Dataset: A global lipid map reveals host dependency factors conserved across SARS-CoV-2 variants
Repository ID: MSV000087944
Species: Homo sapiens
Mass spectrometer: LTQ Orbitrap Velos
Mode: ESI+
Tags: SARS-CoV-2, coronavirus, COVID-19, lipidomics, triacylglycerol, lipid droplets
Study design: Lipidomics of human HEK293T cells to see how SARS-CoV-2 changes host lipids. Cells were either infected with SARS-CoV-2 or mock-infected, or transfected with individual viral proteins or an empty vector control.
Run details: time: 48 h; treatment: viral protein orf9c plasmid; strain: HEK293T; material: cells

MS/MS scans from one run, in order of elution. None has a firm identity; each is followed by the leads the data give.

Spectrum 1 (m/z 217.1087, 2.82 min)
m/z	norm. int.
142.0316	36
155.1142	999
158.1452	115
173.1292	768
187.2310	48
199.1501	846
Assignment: Tentative composition C10H17O5+. A better scan would help confirm this. Some main peaks are unassigned, so the spectrum may be mixed.

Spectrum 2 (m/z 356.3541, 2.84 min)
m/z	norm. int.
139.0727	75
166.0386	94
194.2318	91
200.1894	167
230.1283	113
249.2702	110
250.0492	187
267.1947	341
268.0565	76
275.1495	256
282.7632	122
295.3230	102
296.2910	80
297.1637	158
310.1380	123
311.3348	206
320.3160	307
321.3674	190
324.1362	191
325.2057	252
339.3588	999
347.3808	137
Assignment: Tentative composition C22H46NO2+. Some main peaks are unassigned, so the spectrum may be mixed.

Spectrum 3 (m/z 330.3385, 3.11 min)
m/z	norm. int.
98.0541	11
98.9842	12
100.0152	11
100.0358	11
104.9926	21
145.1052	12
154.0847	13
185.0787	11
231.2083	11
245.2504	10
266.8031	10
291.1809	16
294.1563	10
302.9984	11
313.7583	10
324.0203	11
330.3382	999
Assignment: Tentative composition C20H44NO2+. A better scan would help confirm this.

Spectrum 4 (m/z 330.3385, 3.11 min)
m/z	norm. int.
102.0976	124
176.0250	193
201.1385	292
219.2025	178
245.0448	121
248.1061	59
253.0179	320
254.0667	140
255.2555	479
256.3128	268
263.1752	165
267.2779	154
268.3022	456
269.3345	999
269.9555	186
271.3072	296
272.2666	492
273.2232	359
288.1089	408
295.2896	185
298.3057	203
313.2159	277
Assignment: Tentative composition C20H44NO2+. A better scan would help confirm this. Some main peaks are unassigned, so the spectrum may be mixed.

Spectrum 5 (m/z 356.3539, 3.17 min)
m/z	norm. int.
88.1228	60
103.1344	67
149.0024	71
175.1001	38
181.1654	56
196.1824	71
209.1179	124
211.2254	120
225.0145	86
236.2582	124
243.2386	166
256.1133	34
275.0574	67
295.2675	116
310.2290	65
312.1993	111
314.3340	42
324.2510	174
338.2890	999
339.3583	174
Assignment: Tentative composition C22H46NO2+. Some main peaks are unassigned, so the spectrum may be mixed.

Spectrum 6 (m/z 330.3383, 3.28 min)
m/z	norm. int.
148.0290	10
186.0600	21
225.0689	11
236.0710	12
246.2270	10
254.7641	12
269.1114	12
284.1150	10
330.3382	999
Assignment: Tentative composition C20H44NO2+.

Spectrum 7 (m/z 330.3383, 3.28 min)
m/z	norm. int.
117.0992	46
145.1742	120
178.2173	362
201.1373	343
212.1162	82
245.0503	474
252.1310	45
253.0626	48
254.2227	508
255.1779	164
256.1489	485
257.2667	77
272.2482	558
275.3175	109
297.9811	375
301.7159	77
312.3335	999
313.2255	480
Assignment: Tentative composition C20H44NO2+. A better scan would help confirm this. Some main peaks are unassigned, so the spectrum may be mixed.

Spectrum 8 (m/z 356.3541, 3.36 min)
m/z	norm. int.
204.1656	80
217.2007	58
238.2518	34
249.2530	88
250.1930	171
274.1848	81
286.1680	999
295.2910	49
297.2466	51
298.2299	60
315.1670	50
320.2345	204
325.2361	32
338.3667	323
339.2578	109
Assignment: Tentative composition C22H46NO2+. Some main peaks are unassigned, so the spectrum may be mixed.

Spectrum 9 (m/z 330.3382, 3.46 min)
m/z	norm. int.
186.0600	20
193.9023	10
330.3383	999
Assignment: Composition C20H44NO2+; not identified further. A better scan would help confirm this.

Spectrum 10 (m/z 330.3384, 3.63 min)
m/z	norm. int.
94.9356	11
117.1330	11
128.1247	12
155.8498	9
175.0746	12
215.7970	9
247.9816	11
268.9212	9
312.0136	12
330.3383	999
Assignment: Tentative composition C20H44NO2+. A better scan would help confirm this.

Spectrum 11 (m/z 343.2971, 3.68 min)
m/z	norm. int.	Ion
282.2443	999	C17H32NO2+
343.2972	154	precursor
Assignment: Tentative composition C19H39N2O3+.
Ranked candidates for C19H38N2O3 [M+H]+: Lauramidopropyl betaine, CCCCCCCCCCCC(=O)NCCC[N+](C)(C)CC(=O)[O-] (10%) | something else (90%)

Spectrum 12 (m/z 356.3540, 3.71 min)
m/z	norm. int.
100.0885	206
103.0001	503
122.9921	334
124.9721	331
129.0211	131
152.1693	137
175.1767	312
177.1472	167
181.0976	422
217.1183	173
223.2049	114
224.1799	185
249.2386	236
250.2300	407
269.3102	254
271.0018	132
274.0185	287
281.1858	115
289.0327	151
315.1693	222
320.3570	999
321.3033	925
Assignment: Tentative composition C22H46NO2+. Some main peaks are unassigned, so the spectrum may be mixed.

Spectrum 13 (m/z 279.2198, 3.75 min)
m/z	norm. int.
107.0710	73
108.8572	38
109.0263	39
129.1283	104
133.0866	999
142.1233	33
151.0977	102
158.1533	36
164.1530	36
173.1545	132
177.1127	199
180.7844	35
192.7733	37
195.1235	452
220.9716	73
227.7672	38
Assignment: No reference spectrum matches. Formula: undetermined. By mass alone: 129.1283 C8H17O+.

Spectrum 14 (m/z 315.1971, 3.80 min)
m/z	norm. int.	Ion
177.0387	17
184.8246	17
187.1125	540	C13H15O+
190.2294	18
215.9142	17
227.1436	17
233.0670	19
254.2128	116
269.1909	106	C19H25O+
315.1968	999	precursor
Assignment: Likely CC(C)c1ccc2c(c1)C(=O)CC1C(C)(C(=O)O)CCCC21C (C20H26O3, [M+H]+). Class: Prenol lipids.
Ranked candidates for C20H26O3 [M+H]+: CC(C)c1ccc2c(c1)C(=O)CC1C(C)(C(=O)O)CCCC21C (71%) | CC(C)c1ccc2c(c1)CC(=O)C1C(C)(C(=O)O)CCCC21C (6%) | CC(C)c1ccc2c(c1)C(=O)CC1C(C)(OC=O)CCCC21C (4%) | CC(C)c1ccc2c(c1)C(=O)CC1(C)C(C(=O)O)CCCC21C (3%) | something else (16%)

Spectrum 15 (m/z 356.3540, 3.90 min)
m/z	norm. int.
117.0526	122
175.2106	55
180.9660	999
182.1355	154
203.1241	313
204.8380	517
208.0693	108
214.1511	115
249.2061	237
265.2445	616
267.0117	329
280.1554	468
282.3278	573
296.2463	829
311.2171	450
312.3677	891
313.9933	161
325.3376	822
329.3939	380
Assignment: Tentative composition C22H46NO2+. Some main peaks are unassigned, so the spectrum may be mixed.

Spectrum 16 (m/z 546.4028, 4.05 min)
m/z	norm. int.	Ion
103.0395	999	C4H7O3+
121.0656	257	C8H9O+
125.1648	52
131.0710	381	C6H11O3+
133.0868	522
134.0703	59
147.0657	119	C6H11O4+
147.0814	113	C10H11O+
149.0971	54	C10H13O+
165.0916	377	C10H13O2+
175.0973	188	C8H15O4+
177.1127	141
191.0924	59	C8H15O5+
209.1178	183	C12H17O3+
233.1913	159	C16H25O+
246.2164	54
247.2065	194	C17H27O+
277.2175	381	C18H29O2+
285.1703	147	C15H25O5+
291.2331	332	C19H31O2+
324.0145	55
507.9838	59
Assignment: Likely formula C29H52O8 ([M+NH4]+, ion C29H56NO8+). A better scan would help confirm this.
Ranked candidates for C29H52O8 [M+NH4]+: CCCCCCCCCc1ccc(OCCOCCOCCOCCOCCOCCOCCO)cc1 (25%) | CCCCCCC(C)(C)c1ccc(OCCOCCOCCOCCOCCOCCOCCO)cc1 (19%) | CC(C)CCCCCCc1ccc(OCCOCCOCCOCCOCCOCCOCCO)cc1 (3%) | something else (53%)

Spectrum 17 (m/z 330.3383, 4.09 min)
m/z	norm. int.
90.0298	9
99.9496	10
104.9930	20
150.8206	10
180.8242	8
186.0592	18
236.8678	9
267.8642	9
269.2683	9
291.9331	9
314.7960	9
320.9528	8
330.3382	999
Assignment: Tentative composition C20H44NO2+. A better scan would help confirm this.

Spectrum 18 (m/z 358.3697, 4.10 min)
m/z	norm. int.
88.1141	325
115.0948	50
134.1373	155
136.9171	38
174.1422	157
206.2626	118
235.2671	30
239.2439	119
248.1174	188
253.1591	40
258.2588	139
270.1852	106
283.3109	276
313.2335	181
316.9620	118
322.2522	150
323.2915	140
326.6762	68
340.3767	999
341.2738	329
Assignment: Tentative composition C22H48NO2+. A better scan would help confirm this. Some main peaks are unassigned, so the spectrum may be mixed.

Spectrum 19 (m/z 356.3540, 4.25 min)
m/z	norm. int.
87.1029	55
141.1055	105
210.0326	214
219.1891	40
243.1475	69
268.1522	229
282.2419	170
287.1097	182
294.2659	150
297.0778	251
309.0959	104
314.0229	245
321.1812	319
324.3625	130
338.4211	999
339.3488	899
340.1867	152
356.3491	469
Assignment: Composition C22H46NO2+; not identified further. A better scan would help confirm this. Some main peaks are unassigned, so the spectrum may be mixed.

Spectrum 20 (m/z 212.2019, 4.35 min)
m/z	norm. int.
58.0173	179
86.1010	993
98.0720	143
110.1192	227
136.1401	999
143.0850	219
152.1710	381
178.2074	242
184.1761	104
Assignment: Tentative composition C13H26NO+. A better scan would help confirm this. Some main peaks are unassigned, so the spectrum may be mixed.

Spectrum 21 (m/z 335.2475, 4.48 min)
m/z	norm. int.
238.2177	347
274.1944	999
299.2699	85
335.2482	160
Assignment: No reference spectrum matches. Candidate ion formulas, none certain: C17H36ClN2O2+ 0.08.

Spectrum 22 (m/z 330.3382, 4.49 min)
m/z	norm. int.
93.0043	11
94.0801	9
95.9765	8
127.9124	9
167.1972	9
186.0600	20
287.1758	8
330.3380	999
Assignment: Tentative composition C20H44NO2+.
